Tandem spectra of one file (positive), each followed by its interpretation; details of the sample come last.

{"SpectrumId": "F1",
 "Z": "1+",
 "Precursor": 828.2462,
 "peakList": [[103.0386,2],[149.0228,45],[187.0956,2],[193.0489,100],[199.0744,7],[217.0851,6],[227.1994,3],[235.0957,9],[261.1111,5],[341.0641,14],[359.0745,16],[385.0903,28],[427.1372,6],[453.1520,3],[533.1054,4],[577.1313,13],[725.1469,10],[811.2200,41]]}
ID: C43H42NO16+; most likely C43H38O16 as [M+NH4]+. No structure assigned. Eluted at 835 s.
Assigned peaks: m/z 149.0228 C8H5O3+; m/z 193.0489 C10H9O4+; m/z 199.0744 C13H11O2+; m/z 217.0851 C13H13O3+; m/z 235.0957 C13H15O4+; m/z 261.1111 C15H17O4+; m/z 341.0641 C18H13O7+; m/z 359.0745 C18H15O8+; m/z 385.0903 C20H17O8+; m/z 427.1372 C23H23O8+; m/z 533.1054 C28H21O11+; m/z 577.1313 C30H25O12+; m/z 725.1469 C38H29O15+; m/z 811.2200 C43H39O16+ (loss of NH3)

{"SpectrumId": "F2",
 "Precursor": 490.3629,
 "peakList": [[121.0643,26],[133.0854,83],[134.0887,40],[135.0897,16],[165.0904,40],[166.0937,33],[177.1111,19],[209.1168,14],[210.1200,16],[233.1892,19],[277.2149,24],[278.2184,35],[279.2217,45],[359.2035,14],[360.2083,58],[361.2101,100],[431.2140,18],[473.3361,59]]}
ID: Precursor loses NH3 to 473.3361. By mass alone: 133.0854 C6H13O3+, 121.0643 C8H9O+. Commonly read as 133.0854 (polyethylene glycol unit), though other structures fit. Candidate ion formulas, none certain: C28H48N3O4+ 0.45. Eluted at 853 s.

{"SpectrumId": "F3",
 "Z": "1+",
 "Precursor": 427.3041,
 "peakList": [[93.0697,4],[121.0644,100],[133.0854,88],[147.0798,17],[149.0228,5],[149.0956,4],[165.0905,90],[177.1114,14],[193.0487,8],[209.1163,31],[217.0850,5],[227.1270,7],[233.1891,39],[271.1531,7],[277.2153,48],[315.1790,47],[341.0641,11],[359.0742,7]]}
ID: Tentatively CC(C)(C)CC(C)(C)c1ccc(OCCOCCOCCOCCOCCO)cc1 (C24H42O6, [M+H]+). Likely class: Benzene and substituted derivatives. This scan alone may not settle the call. Eluted at 854 s.
Possible structures for C24H42O6 [M+H]+ (probability): CC(C)(C)CC(C)(C)c1ccc(OCCOCCOCCOCCOCCO)cc1 0.54; CCCCCC(C)(C)c1ccc(OCCOCCOCCOCCOCCO)cc1 0.03; none of these 0.43
Assigned peaks: m/z 121.0644 C8H9O+; m/z 147.0798 C10H11O+; m/z 149.0228 C8H5O3+; m/z 165.0905 C10H13O2+; m/z 193.0487 C10H9O4+; m/z 209.1163 C12H17O3+; m/z 217.0850 C13H13O3+; m/z 227.1270 C12H19O4+; m/z 233.1891 C16H25O+; m/z 271.1531 C14H23O5+; m/z 277.2153 C18H29O2+; m/z 315.1790 C16H27O6+

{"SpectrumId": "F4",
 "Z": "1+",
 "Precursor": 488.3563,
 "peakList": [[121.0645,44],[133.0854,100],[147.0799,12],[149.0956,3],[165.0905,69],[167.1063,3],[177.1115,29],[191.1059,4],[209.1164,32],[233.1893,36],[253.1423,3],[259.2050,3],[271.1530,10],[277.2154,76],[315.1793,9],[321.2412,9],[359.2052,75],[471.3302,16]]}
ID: [M+NH4]+ of C26H46O7; a weak lead is CC(C)(C)CC(C)(C)c1ccc(OCCOCCOCCOCCOCCOCCO)cc1 or something close to it. Eluted at 861 s.
Possible structures for C26H46O7 [M+NH4]+ (probability): CC(C)(C)CC(C)(C)c1ccc(OCCOCCOCCOCCOCCOCCO)cc1 0.42; none of these 0.58
Assigned peaks: m/z 121.0645 C8H9O+; m/z 147.0799 C10H11O+; m/z 165.0905 C10H13O2+; m/z 191.1059 C12H15O2+; m/z 209.1164 C12H17O3+; m/z 233.1893 C16H25O+; m/z 271.1530 C14H23O5+; m/z 315.1793 C16H27O6+; m/z 359.2052 C18H31O7+; m/z 471.3302 C26H47O7+ (loss of NH3)

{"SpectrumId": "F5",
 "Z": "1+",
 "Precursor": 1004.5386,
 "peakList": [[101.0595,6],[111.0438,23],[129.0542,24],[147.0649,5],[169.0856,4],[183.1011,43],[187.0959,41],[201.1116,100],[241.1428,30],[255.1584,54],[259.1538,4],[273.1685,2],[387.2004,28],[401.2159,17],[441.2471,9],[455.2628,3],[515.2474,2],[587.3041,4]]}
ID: Tentative composition C49H82NO20+. Eluted at 881 s.
Assigned peaks: m/z 101.0595 C5H9O2+; m/z 111.0438 C6H7O2+; m/z 129.0542 C6H9O3+; m/z 147.0649 C6H11O4+; m/z 169.0856 C9H13O3+; m/z 183.1011 C10H15O3+; m/z 187.0959 C9H15O4+; m/z 201.1116 C10H17O4+; m/z 241.1428 C13H21O4+; m/z 255.1584 C14H23O4+; m/z 387.2004 C19H31O8+; m/z 401.2159 C20H33O8+; m/z 441.2471 C23H37O8+

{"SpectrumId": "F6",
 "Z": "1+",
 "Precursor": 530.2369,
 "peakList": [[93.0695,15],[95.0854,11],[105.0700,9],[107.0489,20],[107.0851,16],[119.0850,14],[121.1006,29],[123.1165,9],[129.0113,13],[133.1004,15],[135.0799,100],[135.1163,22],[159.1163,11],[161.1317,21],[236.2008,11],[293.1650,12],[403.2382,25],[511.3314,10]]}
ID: By mass alone: 161.1317 C12H17+, 159.1163 C12H15+, 135.1163 C10H15+, 135.0799 C9H11O+, 133.1004 C10H13+, 123.1165 C9H15+, 121.1006 C9H13+, 119.0850 C9H11+, 107.0851 C8H11+, 107.0489 C7H7O+, 105.0700 C8H9+, 95.0854 C7H11+, 93.0695 C7H9+. Eluted at 886 s.

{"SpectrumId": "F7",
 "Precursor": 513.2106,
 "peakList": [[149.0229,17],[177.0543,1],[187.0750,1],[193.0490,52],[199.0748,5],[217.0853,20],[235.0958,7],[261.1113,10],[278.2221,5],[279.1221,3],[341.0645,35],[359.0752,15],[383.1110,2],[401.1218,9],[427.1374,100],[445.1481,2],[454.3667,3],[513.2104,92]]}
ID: Tentative composition C28H33O9+. Eluted at 887 s.
Assigned peaks: m/z 149.0229 C8H5O3+; m/z 193.0490 C10H9O4+; m/z 199.0748 C13H11O2+; m/z 217.0853 C13H13O3+; m/z 235.0958 C13H15O4+; m/z 261.1113 C15H17O4+; m/z 341.0645 C18H13O7+; m/z 359.0752 C18H15O8+; m/z 401.1218 C21H21O8+; m/z 427.1374 C23H23O8+ (loss of C5H10O); m/z 513.2104 C28H33O9+ precursor

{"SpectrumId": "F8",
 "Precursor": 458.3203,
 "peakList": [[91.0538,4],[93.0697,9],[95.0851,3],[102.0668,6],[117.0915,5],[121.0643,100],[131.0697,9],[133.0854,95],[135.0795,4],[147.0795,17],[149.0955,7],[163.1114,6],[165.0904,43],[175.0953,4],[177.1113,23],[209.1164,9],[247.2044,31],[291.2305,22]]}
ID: By mass alone: 163.1114 C11H15O+, 149.0955 C10H13O+, 133.0854 C6H13O3+, 131.0697 C6H11O3+, 121.0643 C8H9O+, 93.0697 C7H9+. Commonly read as 133.0854 (polyethylene glycol unit), though other structures fit. Candidate ion formulas, none certain: C23H44N3O6+ 0.38. Eluted at 894 s.

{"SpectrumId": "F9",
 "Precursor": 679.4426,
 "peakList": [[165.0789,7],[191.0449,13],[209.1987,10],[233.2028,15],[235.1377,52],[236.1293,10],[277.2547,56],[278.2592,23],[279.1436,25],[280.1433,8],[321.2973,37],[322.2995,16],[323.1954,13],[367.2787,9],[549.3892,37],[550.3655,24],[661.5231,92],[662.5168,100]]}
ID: Tentative composition C34H64NO12+. The selected precursor is its M+1 isotope peak. Eluted at 897 s.

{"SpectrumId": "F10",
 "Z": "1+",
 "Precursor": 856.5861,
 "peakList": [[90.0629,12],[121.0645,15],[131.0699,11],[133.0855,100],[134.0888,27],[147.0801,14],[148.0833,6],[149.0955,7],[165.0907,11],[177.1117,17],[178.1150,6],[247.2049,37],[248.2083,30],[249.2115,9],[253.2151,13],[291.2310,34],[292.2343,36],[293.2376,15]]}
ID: Tentative composition C43H84NO15+. The selected precursor is its M+2 isotope peak. Eluted at 898 s.

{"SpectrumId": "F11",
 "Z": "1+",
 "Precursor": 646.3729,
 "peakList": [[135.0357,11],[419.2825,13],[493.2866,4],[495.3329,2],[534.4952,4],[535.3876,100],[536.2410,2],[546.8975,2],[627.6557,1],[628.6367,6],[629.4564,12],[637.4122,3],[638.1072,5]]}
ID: The ion is C39H52NO7+. This scan alone may not settle the call. Much of the strong signal is not assigned to this ion. Eluted at 901 s.

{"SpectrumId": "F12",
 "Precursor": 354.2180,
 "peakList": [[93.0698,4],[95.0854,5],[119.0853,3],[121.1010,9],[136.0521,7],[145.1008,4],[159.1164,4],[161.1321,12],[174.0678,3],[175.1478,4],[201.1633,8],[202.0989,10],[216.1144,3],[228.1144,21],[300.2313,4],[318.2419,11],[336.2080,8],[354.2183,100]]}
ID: Precursor loses H2O to 336.2080, HCl to 318.2419. By mass alone: 161.1321 C12H17+, 159.1164 C12H15+, 145.1008 C11H13+, 121.1010 C9H13+, 119.0853 C9H11+, 95.0854 C7H11+, 93.0698 C7H9+. Eluted at 901 s.

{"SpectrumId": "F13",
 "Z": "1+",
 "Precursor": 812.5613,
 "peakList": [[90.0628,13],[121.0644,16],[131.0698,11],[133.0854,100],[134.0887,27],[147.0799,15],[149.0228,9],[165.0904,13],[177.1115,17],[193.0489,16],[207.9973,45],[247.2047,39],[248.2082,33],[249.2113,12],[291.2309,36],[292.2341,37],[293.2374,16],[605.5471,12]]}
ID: Tentative composition C41H80NO14+. The selected precursor is its M+2 isotope peak. Eluted at 907 s.

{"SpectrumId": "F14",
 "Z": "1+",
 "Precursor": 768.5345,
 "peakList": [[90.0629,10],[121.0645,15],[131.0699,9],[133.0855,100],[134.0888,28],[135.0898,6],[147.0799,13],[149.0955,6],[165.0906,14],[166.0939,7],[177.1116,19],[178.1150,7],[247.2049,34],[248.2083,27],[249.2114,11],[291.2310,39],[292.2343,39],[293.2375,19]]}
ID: By mass alone: 149.0955 C10H13O+, 133.0855 C6H13O3+, 131.0699 C6H11O3+, 121.0645 C8H9O+. Commonly read as 133.0855 (polyethylene glycol unit), though other structures fit. Eluted at 914 s.

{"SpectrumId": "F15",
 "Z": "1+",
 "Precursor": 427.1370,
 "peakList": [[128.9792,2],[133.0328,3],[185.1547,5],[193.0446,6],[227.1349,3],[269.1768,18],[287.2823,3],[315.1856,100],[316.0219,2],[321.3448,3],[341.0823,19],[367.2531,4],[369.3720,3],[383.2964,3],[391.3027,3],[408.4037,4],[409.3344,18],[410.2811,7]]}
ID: Tentative composition C23H23O8+. This scan alone may not settle the call. Much of the strong signal is not assigned to this ion. Eluted at 919 s.

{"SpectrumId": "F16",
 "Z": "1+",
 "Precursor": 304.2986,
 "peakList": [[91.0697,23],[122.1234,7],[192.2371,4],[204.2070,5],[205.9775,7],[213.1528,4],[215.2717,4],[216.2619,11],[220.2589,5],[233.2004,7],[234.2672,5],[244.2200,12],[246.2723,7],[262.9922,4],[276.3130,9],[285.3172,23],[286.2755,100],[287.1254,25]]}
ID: The ion is C21H38N+. This scan alone may not settle the call. Eluted at 922 s.

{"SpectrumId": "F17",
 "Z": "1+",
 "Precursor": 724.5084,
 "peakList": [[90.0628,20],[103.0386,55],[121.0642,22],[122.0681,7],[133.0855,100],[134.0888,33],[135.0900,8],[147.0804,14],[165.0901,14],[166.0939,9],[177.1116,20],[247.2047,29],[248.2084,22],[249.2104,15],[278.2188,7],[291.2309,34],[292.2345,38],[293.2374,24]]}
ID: By mass alone: 133.0855 C6H13O3+, 103.0386 C4H7O3+. Commonly read as 133.0855 (polyethylene glycol unit), though other structures fit. Eluted at 922 s.

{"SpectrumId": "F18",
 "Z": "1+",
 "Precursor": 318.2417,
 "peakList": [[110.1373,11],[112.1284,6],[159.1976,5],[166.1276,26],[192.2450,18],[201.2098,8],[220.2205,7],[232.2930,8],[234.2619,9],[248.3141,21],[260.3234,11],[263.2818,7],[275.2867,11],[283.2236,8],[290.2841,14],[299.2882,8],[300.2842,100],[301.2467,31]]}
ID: Tentative composition C20H32NO2+. Much of the strong signal is not assigned to this ion. Eluted at 934 s.

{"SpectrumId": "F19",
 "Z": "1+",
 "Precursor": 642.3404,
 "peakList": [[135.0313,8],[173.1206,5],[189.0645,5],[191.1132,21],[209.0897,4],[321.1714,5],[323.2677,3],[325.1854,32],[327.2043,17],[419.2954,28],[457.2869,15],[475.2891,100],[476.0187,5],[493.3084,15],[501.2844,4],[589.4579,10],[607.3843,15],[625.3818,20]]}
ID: The ion is C39H48NO7+. This scan alone may not settle the call. Eluted at 944 s.

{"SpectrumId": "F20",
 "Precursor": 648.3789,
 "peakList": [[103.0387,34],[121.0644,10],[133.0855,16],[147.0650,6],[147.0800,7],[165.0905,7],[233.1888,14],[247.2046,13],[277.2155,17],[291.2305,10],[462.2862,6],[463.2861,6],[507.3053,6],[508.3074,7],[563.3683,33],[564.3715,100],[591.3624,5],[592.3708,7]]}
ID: By mass alone: 147.0650 C6H11O4+, 133.0855 C6H13O3+, 121.0644 C8H9O+, 103.0387 C4H7O3+. Commonly read as 133.0855 (polyethylene glycol unit), though other structures fit. Eluted at 945 s.

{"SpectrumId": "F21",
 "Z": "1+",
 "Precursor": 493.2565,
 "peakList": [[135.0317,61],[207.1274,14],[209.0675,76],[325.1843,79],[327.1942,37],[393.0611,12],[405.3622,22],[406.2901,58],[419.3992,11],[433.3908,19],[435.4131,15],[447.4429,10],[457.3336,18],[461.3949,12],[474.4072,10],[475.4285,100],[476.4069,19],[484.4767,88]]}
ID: The ion is C30H37O6+. This scan alone may not settle the call. Much of the strong signal is not assigned to this ion. Eluted at 947 s.

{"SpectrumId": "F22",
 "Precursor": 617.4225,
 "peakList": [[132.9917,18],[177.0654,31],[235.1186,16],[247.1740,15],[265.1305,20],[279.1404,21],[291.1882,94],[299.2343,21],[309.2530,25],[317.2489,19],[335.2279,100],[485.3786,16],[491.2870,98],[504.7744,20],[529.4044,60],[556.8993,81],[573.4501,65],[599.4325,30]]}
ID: The ion is C33H61O10+. This scan alone may not settle the call. Much of the strong signal is not assigned to this ion. Eluted at 960 s.

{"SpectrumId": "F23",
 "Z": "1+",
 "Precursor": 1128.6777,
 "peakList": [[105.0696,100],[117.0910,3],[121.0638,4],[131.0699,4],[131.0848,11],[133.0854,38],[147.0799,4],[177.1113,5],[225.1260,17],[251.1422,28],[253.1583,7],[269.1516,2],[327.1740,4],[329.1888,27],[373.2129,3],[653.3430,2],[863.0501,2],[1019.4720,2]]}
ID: By mass alone: 133.0854 C6H13O3+, 131.0848 C10H11+, 105.0696 C8H9+. Commonly read as 133.0854 (polyethylene glycol unit), though other structures fit. Eluted at 961 s.

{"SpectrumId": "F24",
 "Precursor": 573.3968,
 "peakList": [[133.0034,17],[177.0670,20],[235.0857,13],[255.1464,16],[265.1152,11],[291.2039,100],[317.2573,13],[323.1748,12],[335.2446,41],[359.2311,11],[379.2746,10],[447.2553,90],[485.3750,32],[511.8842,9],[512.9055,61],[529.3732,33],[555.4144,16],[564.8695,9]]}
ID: Tentative composition C31H57O9+. This scan alone may not settle the call. Much of the strong signal is not assigned to this ion. Eluted at 973 s.

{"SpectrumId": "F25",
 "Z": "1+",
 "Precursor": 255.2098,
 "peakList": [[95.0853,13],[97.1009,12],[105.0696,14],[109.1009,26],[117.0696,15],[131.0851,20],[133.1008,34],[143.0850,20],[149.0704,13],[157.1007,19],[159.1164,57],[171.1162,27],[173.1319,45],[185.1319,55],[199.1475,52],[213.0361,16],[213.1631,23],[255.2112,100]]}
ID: Precursor loses C3H6 to 213.1631, C4H8 to 199.1475. Candidate ion formulas, none certain: C19H27+ 0.76. If C19H27+: assigned ions: 213.1631 C16H21+, 199.1475 C15H19+, 185.1319 C14H17+, 173.1319 C13H17+, 171.1162 C13H15+, 159.1164 C12H15+, 157.1007 C12H13+, 143.0850 C11H11+, 133.1008 C10H13+, 131.0851 C10H11+, 117.0696 C9H9+, 109.1009 C8H13+, 105.0696 C8H9+, 97.1009 C7H13+, 95.0853 C7H11+. Eluted at 979 s.

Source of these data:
Organism or sample type: Homo sapiens
Mass spectrometer: LTQ Orbitrap Velos
Study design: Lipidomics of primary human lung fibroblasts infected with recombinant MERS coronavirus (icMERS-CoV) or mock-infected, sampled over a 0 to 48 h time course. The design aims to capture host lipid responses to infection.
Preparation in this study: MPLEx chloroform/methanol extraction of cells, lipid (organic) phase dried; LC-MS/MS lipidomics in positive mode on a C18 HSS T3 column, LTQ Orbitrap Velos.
Time: 0 h
Treatment: icMERS-CoV infection
Material: primary lung fibroblasts
Method: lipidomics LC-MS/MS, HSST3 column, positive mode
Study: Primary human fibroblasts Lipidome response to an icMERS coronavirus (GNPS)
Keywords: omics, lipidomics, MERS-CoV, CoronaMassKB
